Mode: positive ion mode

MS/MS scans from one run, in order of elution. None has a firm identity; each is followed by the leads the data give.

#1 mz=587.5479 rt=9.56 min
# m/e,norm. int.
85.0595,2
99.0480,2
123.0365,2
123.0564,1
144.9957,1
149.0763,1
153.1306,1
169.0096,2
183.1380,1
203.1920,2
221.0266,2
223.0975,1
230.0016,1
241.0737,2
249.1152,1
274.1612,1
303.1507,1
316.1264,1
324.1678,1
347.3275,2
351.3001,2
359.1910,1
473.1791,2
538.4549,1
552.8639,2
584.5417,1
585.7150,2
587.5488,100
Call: Composition C36H72N2NaO2+; not identified further. Another ion of the same compound would help confirm this.

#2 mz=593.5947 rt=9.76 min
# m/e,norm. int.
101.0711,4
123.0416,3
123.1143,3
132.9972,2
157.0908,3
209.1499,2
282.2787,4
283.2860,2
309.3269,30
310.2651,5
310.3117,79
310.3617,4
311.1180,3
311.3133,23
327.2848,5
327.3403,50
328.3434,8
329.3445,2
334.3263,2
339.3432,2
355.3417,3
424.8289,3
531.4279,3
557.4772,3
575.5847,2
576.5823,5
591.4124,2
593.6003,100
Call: Tentatively CCCCCCCCCCCCCCCCCC(=O)NCCNC(=O)CCCCCCCCCCCCCCCCC or a related isomer (C38H76N2O2, [M+H]+). Class: Fatty Acyls. This scan alone may not settle the call. Confidence 0.58.
Fragment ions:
  593.6003 precursor
  310.3117 C20H40NO+
  309.3269 C20H41N2+
  282.2787 C18H36NO+
  101.0711 C4H9N2O+
Ranked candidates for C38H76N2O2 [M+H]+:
  CCCCCCCCCCCCCCCCCC(=O)NCCNC(=O)CCCCCCCCCCCCCCCCC, p=58%
  something else, p=42%

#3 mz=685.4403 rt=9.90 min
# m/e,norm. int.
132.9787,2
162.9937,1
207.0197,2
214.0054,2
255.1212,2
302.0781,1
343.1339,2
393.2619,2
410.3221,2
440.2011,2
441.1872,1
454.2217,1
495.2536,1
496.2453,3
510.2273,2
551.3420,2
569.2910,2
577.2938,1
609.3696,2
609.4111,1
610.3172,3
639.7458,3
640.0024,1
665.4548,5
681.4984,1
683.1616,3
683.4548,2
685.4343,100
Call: Composition C42H63NaO4P+; not identified further. Another ion of the same compound would help confirm this.

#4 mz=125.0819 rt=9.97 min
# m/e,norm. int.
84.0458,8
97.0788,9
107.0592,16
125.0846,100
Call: Ion formula probably C5H9N4+. This scan alone may not settle the call.

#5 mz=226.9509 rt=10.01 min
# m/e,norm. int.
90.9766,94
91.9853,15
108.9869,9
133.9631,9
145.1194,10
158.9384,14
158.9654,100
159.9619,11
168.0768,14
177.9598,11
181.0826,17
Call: Likely salt cluster ion: C3HO4F3Na3+. This scan alone may not settle the call. Confidence 0.95.

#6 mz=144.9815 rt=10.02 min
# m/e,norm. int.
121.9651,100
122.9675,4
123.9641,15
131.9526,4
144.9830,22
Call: Likely formula C2H6ClO3P ([M+H]+, ion C2H7ClO3P+). Some main peaks are unassigned, so the spectrum may be mixed.
